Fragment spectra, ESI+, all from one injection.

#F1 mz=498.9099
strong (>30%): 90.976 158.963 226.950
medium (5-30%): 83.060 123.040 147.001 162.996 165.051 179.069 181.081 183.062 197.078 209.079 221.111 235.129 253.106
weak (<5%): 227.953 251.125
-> Likely inorganic or metal-containing ion. Confidence 0.80. tR 12.4 min.

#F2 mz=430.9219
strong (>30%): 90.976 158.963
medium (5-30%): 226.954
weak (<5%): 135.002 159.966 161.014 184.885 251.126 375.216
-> Likely inorganic or metal-containing ion. Confidence 0.80. tR 12.5 min.

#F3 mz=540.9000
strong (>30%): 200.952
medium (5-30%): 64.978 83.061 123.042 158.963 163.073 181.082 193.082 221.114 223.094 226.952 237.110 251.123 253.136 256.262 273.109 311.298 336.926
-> Likely inorganic or metal-containing ion. A better scan would help confirm this. Confidence 0.78. tR 12.6 min.

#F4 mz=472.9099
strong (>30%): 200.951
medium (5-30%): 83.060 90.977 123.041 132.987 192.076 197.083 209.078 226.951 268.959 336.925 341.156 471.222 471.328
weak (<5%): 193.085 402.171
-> Likely inorganic or metal-containing ion. Confidence 0.80. tR 12.7 min.

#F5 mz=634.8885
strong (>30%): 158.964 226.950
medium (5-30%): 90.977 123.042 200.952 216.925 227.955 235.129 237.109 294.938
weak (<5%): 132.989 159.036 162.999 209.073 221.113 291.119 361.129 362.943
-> Likely inorganic or metal-containing ion. Confidence 0.80. tR 12.7 min.

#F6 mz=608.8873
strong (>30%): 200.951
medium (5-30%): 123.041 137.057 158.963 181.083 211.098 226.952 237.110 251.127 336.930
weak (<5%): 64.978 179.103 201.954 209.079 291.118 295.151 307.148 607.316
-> Likely inorganic or metal-containing ion. A better scan would help confirm this. Confidence 0.78. tR 12.7 min.

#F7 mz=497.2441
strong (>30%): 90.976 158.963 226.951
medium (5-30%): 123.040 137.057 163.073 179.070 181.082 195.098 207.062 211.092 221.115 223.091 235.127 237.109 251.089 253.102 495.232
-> Probably not a sample metabolite as such: magnesium adduct ion, MgC18H39N3O11+. Confidence 0.54. tR 12.7 min.

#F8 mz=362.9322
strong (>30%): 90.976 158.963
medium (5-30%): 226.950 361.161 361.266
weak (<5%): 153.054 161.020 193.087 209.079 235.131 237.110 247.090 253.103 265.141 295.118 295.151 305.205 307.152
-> Probably not a sample metabolite as such: salt cluster ion, C2H9O10SNa6+. Confidence 0.97. tR 12.8 min.

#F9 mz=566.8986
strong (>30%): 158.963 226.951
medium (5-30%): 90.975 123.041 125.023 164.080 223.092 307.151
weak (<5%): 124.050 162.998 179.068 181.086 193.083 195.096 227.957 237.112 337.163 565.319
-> Likely inorganic or metal-containing ion. Confidence 0.80. tR 12.8 min.

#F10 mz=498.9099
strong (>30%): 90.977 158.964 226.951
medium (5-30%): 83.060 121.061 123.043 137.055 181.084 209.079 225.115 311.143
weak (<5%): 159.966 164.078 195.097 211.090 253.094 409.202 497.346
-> Likely inorganic or metal-containing ion. Confidence 0.80. tR 13.0 min.

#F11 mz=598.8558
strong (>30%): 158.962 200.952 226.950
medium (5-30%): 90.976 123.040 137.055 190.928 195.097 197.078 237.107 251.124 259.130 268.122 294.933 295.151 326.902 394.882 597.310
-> Likely inorganic or metal-containing ion. A better scan would help confirm this. Confidence 0.76. tR 13.0 min.

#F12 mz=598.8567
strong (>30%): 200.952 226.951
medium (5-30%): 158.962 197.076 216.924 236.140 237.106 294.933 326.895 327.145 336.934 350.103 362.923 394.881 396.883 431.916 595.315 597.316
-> Likely inorganic or metal-containing ion. A better scan would help confirm this. Confidence 0.77. tR 13.1 min.

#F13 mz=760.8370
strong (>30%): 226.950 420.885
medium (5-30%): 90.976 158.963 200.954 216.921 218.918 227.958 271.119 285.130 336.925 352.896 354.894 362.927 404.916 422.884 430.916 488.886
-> Probably not a sample metabolite as such: salt cluster ion, C10H10O20ClNa12+. Confidence 0.61. tR 13.1 min.

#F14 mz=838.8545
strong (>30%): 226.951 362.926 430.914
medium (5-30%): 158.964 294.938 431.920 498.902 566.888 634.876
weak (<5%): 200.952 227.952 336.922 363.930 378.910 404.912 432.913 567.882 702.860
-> Probably not a sample metabolite as such: salt cluster ion, C12H12O24Na13+. Confidence 0.71. tR 13.2 min.

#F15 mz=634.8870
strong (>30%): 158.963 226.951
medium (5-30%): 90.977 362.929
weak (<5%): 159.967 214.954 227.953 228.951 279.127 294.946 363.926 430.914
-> Likely inorganic or metal-containing ion. Confidence 0.80. tR 13.2 min.

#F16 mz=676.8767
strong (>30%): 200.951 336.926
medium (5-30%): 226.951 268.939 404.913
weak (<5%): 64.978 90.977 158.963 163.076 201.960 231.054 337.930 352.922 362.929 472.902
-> Likely inorganic or metal-containing ion. Confidence 0.80. tR 13.2 min.

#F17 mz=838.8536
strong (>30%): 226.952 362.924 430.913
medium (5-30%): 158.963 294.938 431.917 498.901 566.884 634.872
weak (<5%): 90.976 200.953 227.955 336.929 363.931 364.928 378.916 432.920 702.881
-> Probably not a sample metabolite as such: salt cluster ion, C12H8O20F6Na11+. Confidence 0.89. tR 13.2 min.

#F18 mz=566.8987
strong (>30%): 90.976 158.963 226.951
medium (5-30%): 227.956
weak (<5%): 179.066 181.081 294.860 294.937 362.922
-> Likely inorganic or metal-containing ion. Confidence 0.80. tR 13.2 min.

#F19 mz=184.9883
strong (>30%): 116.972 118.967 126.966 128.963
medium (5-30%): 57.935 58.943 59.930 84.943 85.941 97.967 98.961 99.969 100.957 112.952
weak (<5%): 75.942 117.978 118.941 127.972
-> Likely inorganic or metal-containing ion. Confidence 0.80. tR 13.3 min.

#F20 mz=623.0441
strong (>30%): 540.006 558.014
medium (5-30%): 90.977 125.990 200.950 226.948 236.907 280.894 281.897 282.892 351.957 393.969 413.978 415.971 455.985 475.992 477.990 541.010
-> Likely inorganic or metal-containing ion. Confidence 0.80. tR 13.3 min.

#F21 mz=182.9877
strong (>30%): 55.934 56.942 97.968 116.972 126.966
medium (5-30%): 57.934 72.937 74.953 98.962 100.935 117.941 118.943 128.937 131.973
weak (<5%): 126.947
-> Likely inorganic or metal-containing ion. Confidence 0.80. tR 13.4 min.

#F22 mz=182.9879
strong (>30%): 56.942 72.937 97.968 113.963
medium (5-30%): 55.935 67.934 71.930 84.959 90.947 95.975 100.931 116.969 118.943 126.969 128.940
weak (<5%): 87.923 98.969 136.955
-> Likely inorganic or metal-containing ion. Confidence 0.80. tR 13.4 min.

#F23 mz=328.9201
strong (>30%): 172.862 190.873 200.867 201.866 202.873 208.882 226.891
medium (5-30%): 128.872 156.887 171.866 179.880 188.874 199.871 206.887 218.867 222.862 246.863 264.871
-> Likely inorganic or metal-containing ion. Confidence 0.80. tR 13.5 min.

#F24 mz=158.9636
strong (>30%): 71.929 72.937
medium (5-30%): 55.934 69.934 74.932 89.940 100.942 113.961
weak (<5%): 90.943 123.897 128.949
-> Likely inorganic or metal-containing ion. Confidence 0.80. tR 13.6 min.

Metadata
Sample origin: Homo sapiens
MS platform: maXis
Study design: Stool and serum metabolomes of patients with inflammatory bowel disease (Crohn's disease, ulcerative colitis) and healthy controls were profiled by untargeted LC-MS/MS. The design compares disease groups and sample types to find molecular signatures of Crohn's disease location and severity.
Run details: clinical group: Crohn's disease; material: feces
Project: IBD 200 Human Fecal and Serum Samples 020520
